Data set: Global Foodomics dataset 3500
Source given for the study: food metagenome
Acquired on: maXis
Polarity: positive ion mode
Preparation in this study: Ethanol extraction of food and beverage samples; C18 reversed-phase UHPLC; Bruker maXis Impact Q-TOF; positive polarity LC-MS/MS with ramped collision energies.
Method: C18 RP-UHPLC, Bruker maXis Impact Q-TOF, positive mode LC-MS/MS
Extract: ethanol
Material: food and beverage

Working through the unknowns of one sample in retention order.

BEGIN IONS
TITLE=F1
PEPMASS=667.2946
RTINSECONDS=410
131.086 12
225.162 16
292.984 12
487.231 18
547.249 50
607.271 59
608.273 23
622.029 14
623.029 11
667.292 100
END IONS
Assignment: Ion C31H48NaO14+, likely [M+Na]+ of C31H48O14; structure open.

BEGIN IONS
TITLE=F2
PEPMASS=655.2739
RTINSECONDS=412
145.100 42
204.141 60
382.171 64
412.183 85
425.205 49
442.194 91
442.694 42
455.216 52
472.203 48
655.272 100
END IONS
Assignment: No confident formula. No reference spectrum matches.

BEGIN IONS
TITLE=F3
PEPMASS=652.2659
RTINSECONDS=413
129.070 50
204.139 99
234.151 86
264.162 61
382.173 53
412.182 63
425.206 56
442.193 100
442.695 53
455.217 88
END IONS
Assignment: Small ions: 129.070 C10H9+. No confident formula. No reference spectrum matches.

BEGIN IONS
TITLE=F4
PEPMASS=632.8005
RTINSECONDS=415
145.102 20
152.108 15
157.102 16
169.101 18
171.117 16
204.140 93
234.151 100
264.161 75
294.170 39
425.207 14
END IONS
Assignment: Small ions: 171.117 C13H15+, 169.101 C13H13+, 157.102 C12H13+, 145.102 C11H13+. No confident formula. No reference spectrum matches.

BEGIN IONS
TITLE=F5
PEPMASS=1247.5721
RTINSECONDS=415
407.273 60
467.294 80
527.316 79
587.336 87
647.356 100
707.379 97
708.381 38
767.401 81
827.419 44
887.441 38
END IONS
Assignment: No confident formula. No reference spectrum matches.

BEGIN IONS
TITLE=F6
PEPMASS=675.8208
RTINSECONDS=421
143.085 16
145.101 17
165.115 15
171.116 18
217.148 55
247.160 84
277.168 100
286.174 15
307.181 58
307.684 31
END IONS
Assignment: Small ions: 171.116 C13H15+, 145.101 C11H13+, 143.085 C11H11+. No confident formula. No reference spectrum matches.

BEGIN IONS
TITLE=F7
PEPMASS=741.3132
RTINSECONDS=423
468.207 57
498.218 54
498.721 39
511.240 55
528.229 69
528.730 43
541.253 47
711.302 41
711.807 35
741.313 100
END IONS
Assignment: Losses from the precursor: CH2O to 711.302. No confident formula. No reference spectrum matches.

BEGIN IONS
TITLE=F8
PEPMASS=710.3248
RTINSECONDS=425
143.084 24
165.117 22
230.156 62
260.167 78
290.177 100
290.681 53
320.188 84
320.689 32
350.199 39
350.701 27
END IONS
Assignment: No confident formula. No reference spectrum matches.

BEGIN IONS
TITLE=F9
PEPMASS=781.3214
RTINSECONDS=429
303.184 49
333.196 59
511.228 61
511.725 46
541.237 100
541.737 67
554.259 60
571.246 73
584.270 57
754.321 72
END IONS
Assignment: No confident formula. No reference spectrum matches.

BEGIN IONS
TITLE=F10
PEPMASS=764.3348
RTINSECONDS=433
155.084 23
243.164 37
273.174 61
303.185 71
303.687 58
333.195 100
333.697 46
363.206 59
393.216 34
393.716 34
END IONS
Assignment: No confident formula. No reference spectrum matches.

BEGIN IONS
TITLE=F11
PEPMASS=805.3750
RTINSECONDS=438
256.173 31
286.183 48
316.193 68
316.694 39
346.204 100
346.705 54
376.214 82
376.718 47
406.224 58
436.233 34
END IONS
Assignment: No confident formula. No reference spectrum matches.

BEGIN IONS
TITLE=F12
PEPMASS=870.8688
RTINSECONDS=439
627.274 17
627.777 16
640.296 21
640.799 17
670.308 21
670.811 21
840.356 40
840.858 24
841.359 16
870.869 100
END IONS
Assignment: Losses from the precursor: CH2O to 840.858. No confident formula. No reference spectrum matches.

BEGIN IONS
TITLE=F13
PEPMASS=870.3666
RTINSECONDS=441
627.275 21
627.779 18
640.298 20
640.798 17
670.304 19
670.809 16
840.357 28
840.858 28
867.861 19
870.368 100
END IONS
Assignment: Losses from the precursor: CH2O to 840.357. No confident formula. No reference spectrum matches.

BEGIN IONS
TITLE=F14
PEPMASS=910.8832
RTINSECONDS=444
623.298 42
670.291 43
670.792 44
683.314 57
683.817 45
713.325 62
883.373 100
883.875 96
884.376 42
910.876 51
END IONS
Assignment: Losses from the precursor: HCN to 883.875. No confident formula. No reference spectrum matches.

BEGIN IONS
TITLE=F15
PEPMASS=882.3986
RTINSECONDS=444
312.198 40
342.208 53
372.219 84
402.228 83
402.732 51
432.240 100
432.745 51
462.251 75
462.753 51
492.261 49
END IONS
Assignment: No confident formula. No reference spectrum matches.

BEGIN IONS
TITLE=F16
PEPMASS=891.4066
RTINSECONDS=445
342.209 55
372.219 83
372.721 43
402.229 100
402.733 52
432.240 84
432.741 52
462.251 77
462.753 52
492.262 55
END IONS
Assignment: No confident formula. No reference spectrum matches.

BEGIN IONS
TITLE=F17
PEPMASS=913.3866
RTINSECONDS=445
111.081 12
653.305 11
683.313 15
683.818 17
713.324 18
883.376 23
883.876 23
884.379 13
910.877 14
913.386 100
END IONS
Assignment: Losses from the precursor: CH2O to 883.376. Small ions: 111.081 C7H11O+. No confident formula. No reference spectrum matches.

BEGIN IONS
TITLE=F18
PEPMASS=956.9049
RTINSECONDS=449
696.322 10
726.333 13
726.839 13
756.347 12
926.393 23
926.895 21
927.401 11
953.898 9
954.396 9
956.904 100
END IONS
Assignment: Losses from the precursor: CH2O to 926.895. No confident formula. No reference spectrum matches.

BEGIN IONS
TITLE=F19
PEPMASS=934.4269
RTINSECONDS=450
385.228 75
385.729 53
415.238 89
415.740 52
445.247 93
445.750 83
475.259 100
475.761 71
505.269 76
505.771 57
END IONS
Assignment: No confident formula. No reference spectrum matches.

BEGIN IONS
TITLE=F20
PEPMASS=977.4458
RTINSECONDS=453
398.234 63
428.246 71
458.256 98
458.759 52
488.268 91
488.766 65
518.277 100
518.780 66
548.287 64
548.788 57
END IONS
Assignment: No confident formula. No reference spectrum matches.

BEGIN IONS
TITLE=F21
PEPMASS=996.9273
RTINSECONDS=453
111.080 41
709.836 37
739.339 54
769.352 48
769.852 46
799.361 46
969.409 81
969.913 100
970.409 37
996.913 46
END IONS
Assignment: Small ions: 111.080 C7H11O+. No confident formula. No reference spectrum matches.

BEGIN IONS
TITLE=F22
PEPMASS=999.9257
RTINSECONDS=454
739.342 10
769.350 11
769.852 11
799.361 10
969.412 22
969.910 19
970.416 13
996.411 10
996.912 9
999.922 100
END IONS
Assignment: No confident formula. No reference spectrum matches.

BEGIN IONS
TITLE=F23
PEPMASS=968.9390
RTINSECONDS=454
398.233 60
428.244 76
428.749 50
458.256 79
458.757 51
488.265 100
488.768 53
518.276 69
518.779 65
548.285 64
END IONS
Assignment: No confident formula. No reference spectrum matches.

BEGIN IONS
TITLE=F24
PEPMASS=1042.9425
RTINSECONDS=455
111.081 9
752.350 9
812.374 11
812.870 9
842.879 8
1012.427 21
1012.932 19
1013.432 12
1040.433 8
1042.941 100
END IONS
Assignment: Losses from the precursor: CH2O to 1012.932. Small ions: 111.081 C7H11O+. No confident formula. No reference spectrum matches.

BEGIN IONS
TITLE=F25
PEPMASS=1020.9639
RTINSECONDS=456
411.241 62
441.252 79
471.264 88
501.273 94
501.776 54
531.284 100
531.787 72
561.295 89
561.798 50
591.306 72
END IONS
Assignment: No confident formula. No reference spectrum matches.

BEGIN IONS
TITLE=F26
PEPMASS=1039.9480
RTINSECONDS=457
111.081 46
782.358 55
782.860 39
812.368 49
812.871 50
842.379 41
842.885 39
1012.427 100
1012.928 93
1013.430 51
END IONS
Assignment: Small ions: 111.081 C7H11O+. No confident formula. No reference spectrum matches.

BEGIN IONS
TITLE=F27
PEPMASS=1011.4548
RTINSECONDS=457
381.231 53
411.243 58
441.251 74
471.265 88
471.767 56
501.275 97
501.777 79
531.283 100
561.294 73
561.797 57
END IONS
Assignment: No confident formula. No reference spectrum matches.

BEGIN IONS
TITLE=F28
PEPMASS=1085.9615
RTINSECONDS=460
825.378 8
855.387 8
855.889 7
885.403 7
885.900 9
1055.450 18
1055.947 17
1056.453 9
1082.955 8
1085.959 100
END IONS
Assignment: No confident formula. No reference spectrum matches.

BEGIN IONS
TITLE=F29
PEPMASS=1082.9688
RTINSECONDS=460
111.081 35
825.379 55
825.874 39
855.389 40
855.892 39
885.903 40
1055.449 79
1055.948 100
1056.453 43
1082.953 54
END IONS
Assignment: Small ions: 111.081 C7H11O+. No confident formula. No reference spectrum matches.

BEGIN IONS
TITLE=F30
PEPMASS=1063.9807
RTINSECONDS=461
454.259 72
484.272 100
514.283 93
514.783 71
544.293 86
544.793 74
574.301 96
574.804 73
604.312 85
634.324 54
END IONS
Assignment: No confident formula. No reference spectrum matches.
